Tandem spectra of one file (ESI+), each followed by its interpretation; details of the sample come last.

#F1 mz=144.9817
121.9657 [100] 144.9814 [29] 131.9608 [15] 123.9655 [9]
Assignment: Likely inorganic or metal-containing ion. Confidence 0.80. RT = 10.0 min

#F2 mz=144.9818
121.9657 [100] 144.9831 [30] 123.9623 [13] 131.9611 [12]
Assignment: Likely inorganic or metal-containing ion. Confidence 0.80. RT = 10.0 min

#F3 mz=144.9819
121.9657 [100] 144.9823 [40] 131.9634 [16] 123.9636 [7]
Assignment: Likely inorganic or metal-containing ion. Confidence 0.80. RT = 10.0 min

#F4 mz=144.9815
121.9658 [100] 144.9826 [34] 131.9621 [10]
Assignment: Likely inorganic or metal-containing ion. Confidence 0.80. RT = 10.1 min

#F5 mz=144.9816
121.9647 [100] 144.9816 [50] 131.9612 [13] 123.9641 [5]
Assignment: Likely inorganic or metal-containing ion. Confidence 0.80. RT = 10.1 min

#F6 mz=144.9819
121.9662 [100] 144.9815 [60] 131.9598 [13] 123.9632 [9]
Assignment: Likely inorganic or metal-containing ion. Confidence 0.80. RT = 10.1 min

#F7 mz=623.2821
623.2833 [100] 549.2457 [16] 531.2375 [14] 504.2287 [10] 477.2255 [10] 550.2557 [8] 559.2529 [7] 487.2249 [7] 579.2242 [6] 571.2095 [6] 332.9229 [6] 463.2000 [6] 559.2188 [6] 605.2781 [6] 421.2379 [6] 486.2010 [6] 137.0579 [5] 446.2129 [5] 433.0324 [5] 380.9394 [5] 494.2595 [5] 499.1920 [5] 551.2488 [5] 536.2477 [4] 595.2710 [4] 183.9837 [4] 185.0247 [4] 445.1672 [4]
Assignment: Tentative composition C33H44NaO10+. Confidence 0.53. RT = 10.1 min.
Structure candidates for C33H44O10 [M+Na]+, most likely first: 0.21 C=C(C)C12OC3(C=CC=CCCCCC)OC1C1C4OC4(CO)C(O)C4(O)C(=O)C(C)=CC4C1(O3)C(C)C2OC(=O)CC | 0.79 something else

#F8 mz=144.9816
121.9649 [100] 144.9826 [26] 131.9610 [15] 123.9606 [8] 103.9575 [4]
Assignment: Likely inorganic or metal-containing ion. Confidence 0.80. RT = 10.1 min

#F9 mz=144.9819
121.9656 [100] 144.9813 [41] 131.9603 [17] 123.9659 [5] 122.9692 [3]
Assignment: Likely inorganic or metal-containing ion. Confidence 0.80. RT = 10.1 min

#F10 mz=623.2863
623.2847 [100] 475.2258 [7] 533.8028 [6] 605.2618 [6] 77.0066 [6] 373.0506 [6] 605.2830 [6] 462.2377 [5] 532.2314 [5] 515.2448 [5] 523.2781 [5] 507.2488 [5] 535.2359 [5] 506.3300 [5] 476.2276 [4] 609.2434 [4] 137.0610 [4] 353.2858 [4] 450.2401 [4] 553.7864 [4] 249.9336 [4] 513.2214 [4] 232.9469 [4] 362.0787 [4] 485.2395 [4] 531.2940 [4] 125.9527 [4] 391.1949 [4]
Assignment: Tentative composition C36H39N4O6+. A better scan would help confirm this. RT = 10.1 min

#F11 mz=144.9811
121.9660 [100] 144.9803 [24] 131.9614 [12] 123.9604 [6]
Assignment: Likely inorganic or metal-containing ion. Confidence 0.80. RT = 10.1 min

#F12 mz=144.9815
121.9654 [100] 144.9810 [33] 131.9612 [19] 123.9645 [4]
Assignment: Likely inorganic or metal-containing ion. Confidence 0.80. RT = 10.1 min

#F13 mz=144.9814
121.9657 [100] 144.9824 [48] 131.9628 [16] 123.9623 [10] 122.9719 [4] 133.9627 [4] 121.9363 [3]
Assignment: Likely inorganic or metal-containing ion. Confidence 0.80. RT = 10.1 min

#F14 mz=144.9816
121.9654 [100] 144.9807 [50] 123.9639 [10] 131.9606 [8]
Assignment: Likely inorganic or metal-containing ion. Confidence 0.80. RT = 10.2 min

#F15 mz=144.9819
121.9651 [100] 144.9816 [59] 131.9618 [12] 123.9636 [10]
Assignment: Likely inorganic or metal-containing ion. Confidence 0.80. RT = 10.2 min

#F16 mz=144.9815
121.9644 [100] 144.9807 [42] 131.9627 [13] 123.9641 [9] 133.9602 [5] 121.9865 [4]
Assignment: Likely inorganic or metal-containing ion. Confidence 0.80. RT = 10.2 min

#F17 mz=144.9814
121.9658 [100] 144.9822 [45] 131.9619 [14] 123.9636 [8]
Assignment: Likely inorganic or metal-containing ion. Confidence 0.80. RT = 10.2 min

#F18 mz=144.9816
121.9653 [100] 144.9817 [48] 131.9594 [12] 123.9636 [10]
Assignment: Likely inorganic or metal-containing ion. Confidence 0.80. RT = 10.2 min

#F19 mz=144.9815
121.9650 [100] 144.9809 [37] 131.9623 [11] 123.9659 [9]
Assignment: Likely inorganic or metal-containing ion. Confidence 0.80. RT = 10.3 min

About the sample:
Species: Citrus medica
Acquired on: maXis 4G
Preparation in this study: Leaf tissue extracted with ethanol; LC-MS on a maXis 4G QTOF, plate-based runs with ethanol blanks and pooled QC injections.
Sample metadata: extract: ethanol; material: leaf; strain: Citron
Project: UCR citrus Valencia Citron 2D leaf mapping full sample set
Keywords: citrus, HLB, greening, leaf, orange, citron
